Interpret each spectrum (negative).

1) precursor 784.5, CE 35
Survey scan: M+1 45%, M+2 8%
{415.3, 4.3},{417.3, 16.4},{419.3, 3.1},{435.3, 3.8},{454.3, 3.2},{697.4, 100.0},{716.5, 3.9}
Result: Tentative composition C42H75NO10P-. A better scan would help confirm this. tR 84.2 min.

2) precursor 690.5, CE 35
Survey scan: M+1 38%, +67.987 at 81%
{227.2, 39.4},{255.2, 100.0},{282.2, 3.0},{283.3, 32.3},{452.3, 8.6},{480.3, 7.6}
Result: Tentative composition C37H73NO8P-. (p = 0.52). tR 84.2 min.

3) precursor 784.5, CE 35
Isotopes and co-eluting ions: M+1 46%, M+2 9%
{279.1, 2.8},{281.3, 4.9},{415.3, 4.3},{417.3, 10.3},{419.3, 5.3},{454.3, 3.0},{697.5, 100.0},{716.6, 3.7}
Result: Tentative composition C42H75NO10P-. tR 84.2 min.

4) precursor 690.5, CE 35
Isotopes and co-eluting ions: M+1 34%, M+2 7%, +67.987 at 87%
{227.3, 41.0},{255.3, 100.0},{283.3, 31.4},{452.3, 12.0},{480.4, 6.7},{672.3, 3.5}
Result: Tentative composition C37H73NO8P-. tR 84.2 min.

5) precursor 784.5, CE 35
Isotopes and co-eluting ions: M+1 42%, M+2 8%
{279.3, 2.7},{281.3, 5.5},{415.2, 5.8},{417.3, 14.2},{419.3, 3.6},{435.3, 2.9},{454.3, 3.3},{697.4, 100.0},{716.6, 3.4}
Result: Tentative composition C42H75NO10P-. A better scan would help confirm this. tR 84.3 min.

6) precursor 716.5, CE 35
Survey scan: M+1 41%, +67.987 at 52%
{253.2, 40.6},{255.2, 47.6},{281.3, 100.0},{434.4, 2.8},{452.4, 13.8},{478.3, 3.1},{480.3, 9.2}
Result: Tentative composition C39H75NO8P-. tR 84.5 min.

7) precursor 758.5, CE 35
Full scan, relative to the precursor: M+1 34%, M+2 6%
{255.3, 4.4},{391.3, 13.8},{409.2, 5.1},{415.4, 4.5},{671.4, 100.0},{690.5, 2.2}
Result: Tentative composition C40H73NO10P-. tR 84.5 min.

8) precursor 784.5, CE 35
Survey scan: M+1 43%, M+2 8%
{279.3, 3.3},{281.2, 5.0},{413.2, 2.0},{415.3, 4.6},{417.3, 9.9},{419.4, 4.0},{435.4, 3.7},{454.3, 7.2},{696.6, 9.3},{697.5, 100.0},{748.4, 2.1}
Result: Tentative composition C42H75NO10P-. tR 84.7 min.

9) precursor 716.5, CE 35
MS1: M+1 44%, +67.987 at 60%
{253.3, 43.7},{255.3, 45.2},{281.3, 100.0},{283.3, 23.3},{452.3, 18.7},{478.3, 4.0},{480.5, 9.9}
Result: Tentative composition C39H75NO8P-. tR 84.9 min.

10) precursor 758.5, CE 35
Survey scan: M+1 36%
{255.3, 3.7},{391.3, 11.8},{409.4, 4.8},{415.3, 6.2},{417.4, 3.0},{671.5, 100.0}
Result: Tentative composition C40H73NO10P-. tR 84.9 min.

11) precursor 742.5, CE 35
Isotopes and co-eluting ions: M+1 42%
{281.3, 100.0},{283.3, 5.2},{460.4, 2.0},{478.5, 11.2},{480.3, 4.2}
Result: Tentative composition C41H77NO8P-. tR 85.0 min.

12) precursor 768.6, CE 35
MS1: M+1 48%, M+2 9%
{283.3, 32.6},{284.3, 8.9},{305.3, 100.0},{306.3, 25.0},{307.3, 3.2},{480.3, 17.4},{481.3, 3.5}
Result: Tentative composition C43H79NO8P-. tR 85.0 min.

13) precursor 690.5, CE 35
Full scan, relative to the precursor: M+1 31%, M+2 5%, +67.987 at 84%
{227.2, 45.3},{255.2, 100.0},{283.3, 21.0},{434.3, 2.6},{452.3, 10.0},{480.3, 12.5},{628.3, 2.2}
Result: Likely formula C37H74NO8P ([M-H]-, ion C37H73NO8P-). tR 85.0 min.

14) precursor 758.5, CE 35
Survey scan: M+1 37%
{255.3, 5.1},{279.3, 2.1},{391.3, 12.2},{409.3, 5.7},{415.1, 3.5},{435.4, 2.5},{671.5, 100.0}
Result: Tentative composition C38H74NNaO10P-. Another ion of the same compound would help confirm this. (p = 0.61). tR 85.0 min.

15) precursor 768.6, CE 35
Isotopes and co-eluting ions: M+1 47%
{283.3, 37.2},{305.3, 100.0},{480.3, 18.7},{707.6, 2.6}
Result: Likely formula C43H80NO8P ([M-H]-, ion C43H79NO8P-). A better scan would help confirm this. (p = 0.70). tR 85.1 min.

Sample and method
Listed for the study as a whole: food metagenome, blank sample
Acquired on: LTQ-FT (Thermo Fisher Scientific)
Sample: food: Cheeses (processed); organism: food metagenome
Study: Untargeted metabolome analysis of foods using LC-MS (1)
